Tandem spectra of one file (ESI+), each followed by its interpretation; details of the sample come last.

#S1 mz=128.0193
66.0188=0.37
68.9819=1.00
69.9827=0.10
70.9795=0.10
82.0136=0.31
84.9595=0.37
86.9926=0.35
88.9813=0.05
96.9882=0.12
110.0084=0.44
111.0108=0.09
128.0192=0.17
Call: Likely magnesium adduct ion: MgC3H6NO3+. Confidence 0.56. tR 1.1 min.

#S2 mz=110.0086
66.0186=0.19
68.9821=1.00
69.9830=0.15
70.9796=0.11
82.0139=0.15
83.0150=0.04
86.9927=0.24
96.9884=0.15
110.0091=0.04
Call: Likely magnesium adduct ion: MgC3H4NO2+. Confidence 0.73. tR 1.1 min.

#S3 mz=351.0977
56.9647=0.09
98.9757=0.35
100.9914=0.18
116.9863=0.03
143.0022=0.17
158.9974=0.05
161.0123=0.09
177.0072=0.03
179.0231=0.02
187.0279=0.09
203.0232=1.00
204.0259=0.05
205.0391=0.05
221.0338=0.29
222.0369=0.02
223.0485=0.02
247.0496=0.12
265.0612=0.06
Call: Likely calcium adduct ion: CaC12H23O9+. Confidence 0.80. tR 1.6 min.

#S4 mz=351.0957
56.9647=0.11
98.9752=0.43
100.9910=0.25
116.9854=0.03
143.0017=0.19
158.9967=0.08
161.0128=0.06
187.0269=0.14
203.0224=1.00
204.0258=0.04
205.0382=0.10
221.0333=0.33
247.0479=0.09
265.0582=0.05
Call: Likely calcium adduct ion: CaC12H23O9+. Confidence 0.80. tR 1.5 min.

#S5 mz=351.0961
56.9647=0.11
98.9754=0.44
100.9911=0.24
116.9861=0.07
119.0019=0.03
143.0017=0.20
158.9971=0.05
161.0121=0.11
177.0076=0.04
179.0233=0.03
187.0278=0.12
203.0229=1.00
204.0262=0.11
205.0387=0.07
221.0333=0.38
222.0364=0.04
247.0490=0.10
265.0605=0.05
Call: Likely calcium adduct ion: CaC12H23O9+. Confidence 0.80. tR 1.5 min.

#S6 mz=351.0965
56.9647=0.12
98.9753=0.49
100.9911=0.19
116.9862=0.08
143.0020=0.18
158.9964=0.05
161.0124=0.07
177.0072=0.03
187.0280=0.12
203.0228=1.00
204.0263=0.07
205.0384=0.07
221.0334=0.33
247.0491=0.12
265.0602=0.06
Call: Likely calcium adduct ion: CaC12H23O9+. Confidence 0.80. tR 1.5 min.

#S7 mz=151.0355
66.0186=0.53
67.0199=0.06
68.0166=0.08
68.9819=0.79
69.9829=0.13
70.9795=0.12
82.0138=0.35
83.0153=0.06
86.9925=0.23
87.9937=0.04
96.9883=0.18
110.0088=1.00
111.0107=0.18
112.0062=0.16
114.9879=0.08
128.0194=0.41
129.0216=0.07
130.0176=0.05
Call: Likely magnesium adduct ion: MgC5H7N2O2+. Confidence 0.53. tR 1.1 min.

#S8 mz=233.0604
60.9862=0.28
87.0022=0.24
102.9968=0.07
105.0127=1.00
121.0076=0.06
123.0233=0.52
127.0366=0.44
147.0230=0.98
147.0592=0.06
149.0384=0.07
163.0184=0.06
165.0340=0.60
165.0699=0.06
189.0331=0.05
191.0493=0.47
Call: Losses from the precursor: C2H2O to 191.0493, C6H10O4 to 87.0022. No formula scored well. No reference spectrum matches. tR 1.5 min.

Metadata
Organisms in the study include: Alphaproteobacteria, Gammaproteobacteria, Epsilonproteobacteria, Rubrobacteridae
MS platform: maXis
Study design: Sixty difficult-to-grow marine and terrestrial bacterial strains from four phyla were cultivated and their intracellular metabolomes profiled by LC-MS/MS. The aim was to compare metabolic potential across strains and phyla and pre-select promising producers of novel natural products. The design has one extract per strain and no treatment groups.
Extract: acetone extract of biomass
Material: bacterial cells
Method: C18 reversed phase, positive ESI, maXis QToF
Data set: A metabolomics toolbox to assess and compare the metabolic potential of unexplored recalcitrant bacteria
Tags: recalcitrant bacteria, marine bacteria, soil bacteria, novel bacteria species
